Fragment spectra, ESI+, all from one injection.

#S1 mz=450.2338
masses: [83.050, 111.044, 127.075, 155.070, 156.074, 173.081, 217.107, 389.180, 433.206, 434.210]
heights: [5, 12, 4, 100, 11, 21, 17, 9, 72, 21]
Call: [M+NH4]+ of C20H32O10, probably 1,4,7,14,17,20-hexaoxacyclohexacosane-8,13,21,26-tetrone, O=C1CCCCC(=O)OCCOCCOC(=O)CCCCC(=O)OCCOCCO1. Estimated probability 0.74. RT = 9.8 min.
Chance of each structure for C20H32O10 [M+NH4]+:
1,4,7,14,17,20-hexaoxacyclohexacosane-8,13,21,26-tetrone, O=C1CCCCC(=O)OCCOCCOC(=O)CCCCC(=O)OCCOCCO1 (0.74)
not listed (0.26)
Peaks:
83.050: C5H7O+
111.044: C6H7O2+
155.070: C8H11O3+
173.081: C8H13O4+
217.107: C10H17O5+
389.180: C18H29O9+ (loss of C2H7NO)
433.206: C20H33O10+ (loss of NH3)

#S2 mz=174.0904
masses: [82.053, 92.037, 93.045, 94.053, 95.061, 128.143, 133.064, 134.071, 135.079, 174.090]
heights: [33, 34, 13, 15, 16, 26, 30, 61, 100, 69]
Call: No formula scored well. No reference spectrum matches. RT = 9.9 min

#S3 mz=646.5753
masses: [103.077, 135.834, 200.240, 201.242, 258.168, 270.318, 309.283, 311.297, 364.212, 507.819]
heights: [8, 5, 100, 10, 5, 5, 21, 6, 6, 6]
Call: Best ion formula, uncertain: C41H76NO4+. This scan alone may not settle the call. Some main peaks are unassigned, so the spectrum may be mixed. RT = 9.9 min

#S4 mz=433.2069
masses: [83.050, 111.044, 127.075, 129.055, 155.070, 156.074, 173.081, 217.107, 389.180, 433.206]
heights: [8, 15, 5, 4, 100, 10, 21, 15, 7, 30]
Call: Tentatively 1,4,7,14,17,20-hexaoxacyclohexacosane-8,13,21,26-tetrone, O=C1CCCCC(=O)OCCOCCOC(=O)CCCCC(=O)OCCOCCO1 (C20H32O10, [M+H]+). Class: Carboxylic acids and derivatives. Estimated probability 0.67. RT = 10.0 min.
Chance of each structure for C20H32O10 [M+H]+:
1,4,7,14,17,20-hexaoxacyclohexacosane-8,13,21,26-tetrone, O=C1CCCCC(=O)OCCOCCOC(=O)CCCCC(=O)OCCOCCO1 (0.67)
not listed (0.33)
Peaks:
83.050: C5H7O+
111.044: C6H7O2+
127.075: C7H11O2+
129.055: C6H9O3+
155.070: C8H11O3+
173.081: C8H13O4+
217.107: C10H17O5+
389.180: C18H29O9+ (loss of C2H4O)
433.206: C20H33O10+ precursor

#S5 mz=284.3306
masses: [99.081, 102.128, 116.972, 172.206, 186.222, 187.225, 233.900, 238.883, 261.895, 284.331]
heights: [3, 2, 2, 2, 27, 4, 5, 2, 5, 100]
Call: Best ion formula, uncertain: C19H42N+. This scan alone may not settle the call. Estimated probability 0.81. RT = 10.1 min.
Peaks:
102.128: C6H16N+
172.206: C11H26N+
186.222: C12H28N+ (loss of C7H14)
284.331: C19H42N+ precursor

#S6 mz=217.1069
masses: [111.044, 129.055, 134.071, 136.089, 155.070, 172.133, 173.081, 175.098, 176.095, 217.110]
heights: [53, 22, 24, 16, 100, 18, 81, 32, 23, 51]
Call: Losses from the precursor: C2H2O to 175.098. No formula scored well. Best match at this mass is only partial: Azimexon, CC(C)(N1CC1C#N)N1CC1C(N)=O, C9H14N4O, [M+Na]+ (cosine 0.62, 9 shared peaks). RT = 10.1 min

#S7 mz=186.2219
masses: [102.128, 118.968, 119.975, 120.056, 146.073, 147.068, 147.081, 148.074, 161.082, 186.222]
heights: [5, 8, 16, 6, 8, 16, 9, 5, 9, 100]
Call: Best ion formula, uncertain: C12H28N+. May be an in-source fragment. RT = 10.2 min

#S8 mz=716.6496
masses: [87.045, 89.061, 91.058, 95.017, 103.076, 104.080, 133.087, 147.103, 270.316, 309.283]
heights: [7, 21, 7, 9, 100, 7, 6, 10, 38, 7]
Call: Small ions: 89.061 C4H9O2+, 87.045 C4H7O2+. No formula scored well. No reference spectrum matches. RT = 10.3 min

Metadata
Organism: Homo sapiens
Mass spectrometer: Q Exactive
Study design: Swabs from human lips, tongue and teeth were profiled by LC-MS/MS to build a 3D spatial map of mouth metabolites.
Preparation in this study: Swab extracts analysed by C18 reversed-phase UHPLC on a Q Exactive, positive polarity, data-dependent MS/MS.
Material: mouth swab
Method: C18 RP-UHPLC, Q Exactive, positive mode
Study: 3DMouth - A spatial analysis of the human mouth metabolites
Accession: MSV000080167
